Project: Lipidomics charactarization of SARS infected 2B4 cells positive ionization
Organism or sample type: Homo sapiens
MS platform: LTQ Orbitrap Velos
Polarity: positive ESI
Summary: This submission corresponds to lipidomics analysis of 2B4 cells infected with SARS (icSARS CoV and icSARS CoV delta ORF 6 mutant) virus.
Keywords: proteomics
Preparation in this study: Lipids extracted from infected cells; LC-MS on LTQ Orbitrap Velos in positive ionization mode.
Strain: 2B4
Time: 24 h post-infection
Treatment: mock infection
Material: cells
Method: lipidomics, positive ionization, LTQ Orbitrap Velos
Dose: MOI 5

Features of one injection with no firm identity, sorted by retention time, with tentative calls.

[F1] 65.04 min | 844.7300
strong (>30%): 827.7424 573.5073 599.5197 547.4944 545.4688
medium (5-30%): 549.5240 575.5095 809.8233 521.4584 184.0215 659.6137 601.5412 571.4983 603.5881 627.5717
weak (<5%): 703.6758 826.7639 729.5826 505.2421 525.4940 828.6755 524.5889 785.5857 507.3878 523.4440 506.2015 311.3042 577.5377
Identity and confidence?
Tentative composition C53H98NO6+. A better scan would help confirm this.

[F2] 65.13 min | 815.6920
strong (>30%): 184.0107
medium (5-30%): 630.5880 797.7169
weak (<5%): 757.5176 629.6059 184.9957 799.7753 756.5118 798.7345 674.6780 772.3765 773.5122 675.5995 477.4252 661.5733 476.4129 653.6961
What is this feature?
Tentative composition C47H96N2O6P+. A better scan would help confirm this.

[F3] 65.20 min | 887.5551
strong (>30%): 627.5674 [C42H75O3+] 282.9783
medium (5-30%): 605.5748 341.3589 869.5825
weak (<5%): 645.6191 746.8779 343.3262 184.0442 870.8824 583.4386 603.5948 628.5175 269.2064 626.5798 827.6331 633.5830 557.5586 395.3643 606.6718 789.6308 284.1174 619.6919 602.8072
Annotation?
Likely formula C45H85O13P ([M+Na]+, ion C45H85NaO13P+). A better scan would help confirm this.

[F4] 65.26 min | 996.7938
strong (>30%): 651.5474 [C47H71O+] 979.8196
medium (5-30%): 649.5586 [C40H75NO5+•] 697.5479 [C48H73O3+] 653.6219 339.2628
weak (<5%): 652.2530 961.8420 311.1810 293.1935 387.3145 313.2072 369.3169 980.8987 295.3011 309.2420
What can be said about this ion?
Tentative composition C65H106NO6+. Class: Glycerolipids.

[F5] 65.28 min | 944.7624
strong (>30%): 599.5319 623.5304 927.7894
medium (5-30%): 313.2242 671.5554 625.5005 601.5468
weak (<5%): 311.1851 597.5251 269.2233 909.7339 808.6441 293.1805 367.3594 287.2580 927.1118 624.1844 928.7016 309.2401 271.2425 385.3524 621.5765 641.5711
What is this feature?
The ion is C61H102NO6+. A better scan would help confirm this.

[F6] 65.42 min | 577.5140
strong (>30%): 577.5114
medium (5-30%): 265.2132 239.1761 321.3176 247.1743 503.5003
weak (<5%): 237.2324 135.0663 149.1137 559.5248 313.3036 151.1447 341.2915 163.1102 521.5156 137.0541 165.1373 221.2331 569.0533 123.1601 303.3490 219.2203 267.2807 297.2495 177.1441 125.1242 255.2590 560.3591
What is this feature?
Tentative composition C37H69O4+. A better scan would help confirm this.

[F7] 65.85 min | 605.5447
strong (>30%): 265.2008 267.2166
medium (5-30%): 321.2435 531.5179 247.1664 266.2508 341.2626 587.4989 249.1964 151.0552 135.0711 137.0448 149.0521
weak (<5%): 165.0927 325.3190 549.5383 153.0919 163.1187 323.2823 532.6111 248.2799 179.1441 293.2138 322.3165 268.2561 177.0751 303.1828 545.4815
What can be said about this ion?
Tentative composition C39H73O4+. A better scan would help confirm this.

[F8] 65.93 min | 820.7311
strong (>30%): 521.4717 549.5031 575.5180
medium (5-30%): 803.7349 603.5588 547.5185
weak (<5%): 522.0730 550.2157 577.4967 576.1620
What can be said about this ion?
The ion is C51H98NO6+. A better scan would help confirm this. Much of the strong signal is not assigned to this ion.

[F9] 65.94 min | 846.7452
strong (>30%): 575.5197 [C34H71O6+] 547.4959
medium (5-30%): 829.7737 603.5572 524.4915
weak (<5%): 525.5093 577.5451 601.5251 549.4841 184.0266 828.8176 573.5007 523.4938 661.6233 578.6005 811.7418 576.7056 579.5490 572.5912
What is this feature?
Tentative composition C53H100NO6+.

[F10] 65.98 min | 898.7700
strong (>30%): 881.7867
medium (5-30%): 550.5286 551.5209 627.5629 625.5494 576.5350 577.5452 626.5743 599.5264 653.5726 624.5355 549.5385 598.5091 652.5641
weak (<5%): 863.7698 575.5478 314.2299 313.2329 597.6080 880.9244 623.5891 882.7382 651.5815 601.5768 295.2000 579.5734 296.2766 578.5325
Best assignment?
Tentative composition C57H102NO6+. What was isolated is the M+2 isotope of that ion.

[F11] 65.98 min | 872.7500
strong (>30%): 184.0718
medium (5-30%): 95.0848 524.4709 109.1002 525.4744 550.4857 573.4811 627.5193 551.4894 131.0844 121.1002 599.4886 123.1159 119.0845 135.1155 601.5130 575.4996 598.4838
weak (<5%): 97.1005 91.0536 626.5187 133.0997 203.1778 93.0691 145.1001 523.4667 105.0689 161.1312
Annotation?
Small ions: 135.1155 C10H15+, 131.0844 C10H11+, 123.1159 C9H15+, 121.1002 C9H13+, 119.0845 C9H11+, 109.1002 C8H13+, 95.0848 C7H11+.

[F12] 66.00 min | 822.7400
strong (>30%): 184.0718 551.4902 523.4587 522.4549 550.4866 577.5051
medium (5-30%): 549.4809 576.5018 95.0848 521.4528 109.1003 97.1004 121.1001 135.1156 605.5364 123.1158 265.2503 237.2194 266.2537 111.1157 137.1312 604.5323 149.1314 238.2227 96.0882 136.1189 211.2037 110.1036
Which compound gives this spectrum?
Small ions: 149.1314 C11H17+, 137.1312 C10H17+, 135.1156 C10H15+, 123.1158 C9H15+, 121.1001 C9H13+, 111.1157 C8H15+, 109.1003 C8H13+, 97.1004 C7H13+, 95.0848 C7H11+.

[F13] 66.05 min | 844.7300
strong (>30%): 523.4913 827.7298 [C53H97NO5+•]
medium (5-30%): 577.5273 571.4794 599.5323 287.1866
weak (<5%): 183.9861 269.1761 524.2041 575.4954 809.7208 659.6200 543.4614 313.2355 545.5004 549.5300 627.5482 285.2578 203.1336 573.5903 578.2601
Identity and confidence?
Tentative composition C53H98NO6+.

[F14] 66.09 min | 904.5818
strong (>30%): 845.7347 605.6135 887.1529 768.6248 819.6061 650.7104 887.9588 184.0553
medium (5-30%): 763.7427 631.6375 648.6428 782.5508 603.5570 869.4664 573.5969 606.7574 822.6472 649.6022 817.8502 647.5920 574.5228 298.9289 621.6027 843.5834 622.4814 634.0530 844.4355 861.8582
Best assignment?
Tentative composition C47H87NO13P+.

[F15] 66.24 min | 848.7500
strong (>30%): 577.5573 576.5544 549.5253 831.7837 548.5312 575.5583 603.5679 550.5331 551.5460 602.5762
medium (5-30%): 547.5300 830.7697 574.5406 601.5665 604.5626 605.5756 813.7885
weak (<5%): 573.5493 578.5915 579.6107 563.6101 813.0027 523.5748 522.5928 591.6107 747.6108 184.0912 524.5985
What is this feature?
Tentative composition C53H100NO6+. What was isolated is the M+2 isotope of that ion.
